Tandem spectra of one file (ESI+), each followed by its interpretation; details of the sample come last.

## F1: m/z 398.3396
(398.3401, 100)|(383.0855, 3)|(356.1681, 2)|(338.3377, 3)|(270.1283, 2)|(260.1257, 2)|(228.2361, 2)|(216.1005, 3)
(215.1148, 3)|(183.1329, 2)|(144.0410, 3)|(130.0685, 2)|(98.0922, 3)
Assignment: Composition C27H44NO+; not identified further. This scan alone may not settle the call. tR 2.1 min.

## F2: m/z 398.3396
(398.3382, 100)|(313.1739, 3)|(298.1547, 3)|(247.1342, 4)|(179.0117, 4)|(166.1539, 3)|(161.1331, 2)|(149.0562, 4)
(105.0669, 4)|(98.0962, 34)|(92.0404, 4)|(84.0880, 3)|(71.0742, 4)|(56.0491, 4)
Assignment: Tentatively Solanidine, CC1CCC2C(C)C3C(CC4C5CC=C6CC(O)CCC6(C)C5CCC43C)N2C1 (C27H43NO, [M+H]+). (p = 0.61). tR 2.1 min.
Annotated peaks: 56.0491 = C3H6N+; 98.0962 = C6H12N+; 161.1331 = C12H17+; 398.3382 = precursor
Chance of each structure for C27H43NO [M+H]+: Solanidine, CC1CCC2C(C)C3C(CC4C5CC=C6CC(O)CCC6(C)C5CCC43C)N2C1, p=61%; CC1CCC2C(C)C3C(CC4C5CCC6=CC(O)CCC6(C)C5CCC43C)N2C1, p=19%; other, p=20%

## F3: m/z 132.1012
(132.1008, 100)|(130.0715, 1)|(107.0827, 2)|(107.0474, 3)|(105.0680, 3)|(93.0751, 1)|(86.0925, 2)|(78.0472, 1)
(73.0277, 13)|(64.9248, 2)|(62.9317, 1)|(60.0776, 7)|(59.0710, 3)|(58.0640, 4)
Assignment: Composition C6H14NO2+; not identified further. This scan alone may not settle the call. tR 2.1 min.

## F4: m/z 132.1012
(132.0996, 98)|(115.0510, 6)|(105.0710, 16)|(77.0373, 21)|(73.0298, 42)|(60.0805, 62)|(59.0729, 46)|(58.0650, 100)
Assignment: By mass alone: 60.0805 C3H10N+, 58.0650 C3H8N+. Tentative formulas, best first: C6H14NO2+ (score 0.28, explains 56%). tR 2.1 min.

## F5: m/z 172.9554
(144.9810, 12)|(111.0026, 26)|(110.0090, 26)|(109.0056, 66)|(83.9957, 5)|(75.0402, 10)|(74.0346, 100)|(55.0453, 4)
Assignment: Reads as inorganic or metal-containing ion. This scan alone may not settle the call. (p = 0.78). tR 2.2 min.

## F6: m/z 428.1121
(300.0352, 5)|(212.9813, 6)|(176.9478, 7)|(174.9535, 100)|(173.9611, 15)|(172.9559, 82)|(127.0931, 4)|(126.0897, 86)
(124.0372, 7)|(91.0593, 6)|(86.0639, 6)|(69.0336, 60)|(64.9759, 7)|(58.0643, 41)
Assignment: Best ion formula, uncertain: C19H24Cl2N3O4+. (p = 0.65). tR 2.2 min.
Annotated peaks: 58.0643 = C3H8N+; 69.0336 = C4H5O+; 126.0897 = C7H12NO+; 172.9559 = C7H3Cl2O+; 174.9535 = C4ClN2O4+; 212.9813 = C5H7Cl2N2O3+; 300.0352 = C17H12Cl2N+ (C2H12N2O4 lost)

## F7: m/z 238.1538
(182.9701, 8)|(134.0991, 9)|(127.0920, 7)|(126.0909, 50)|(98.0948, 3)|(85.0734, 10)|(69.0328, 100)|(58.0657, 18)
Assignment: Tentative formulas, best first: C12H20N3O2+ (score 0.61, explains 66%). The first would be C12H19N3O2 as [M+H]+. Assuming C12H20N3O2+: fragments: 126.0909 C7H12NO+, 69.0328 C4H5O+, 58.0657 C3H8N+. tR 2.2 min.

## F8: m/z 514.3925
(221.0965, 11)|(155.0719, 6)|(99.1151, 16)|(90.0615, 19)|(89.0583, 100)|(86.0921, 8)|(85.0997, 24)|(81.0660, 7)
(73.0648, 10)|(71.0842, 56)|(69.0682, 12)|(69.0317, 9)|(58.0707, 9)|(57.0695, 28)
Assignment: Likely formula C25H52O9 ([M+NH4]+, ion C25H56NO9+). (p = 0.82). tR 2.2 min.
Annotated peaks: 57.0695 = C4H9+; 69.0317 = C4H5O+; 69.0682 = C5H9+; 71.0842 = C5H11+; 73.0648 = C4H9O+; 85.0997 = C6H13+; 89.0583 = C4H9O2+; 99.1151 = C7H15+
Chance of each structure for C25H52O9 [M+NH4]+: CCCCCCCCCOCCOCCOCCOCCOCCOCCOCCOCCO, p=48%; other, p=52%

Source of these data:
Sample origin: Antarctic bacteria
Instrument: Agilent QTOF
Study: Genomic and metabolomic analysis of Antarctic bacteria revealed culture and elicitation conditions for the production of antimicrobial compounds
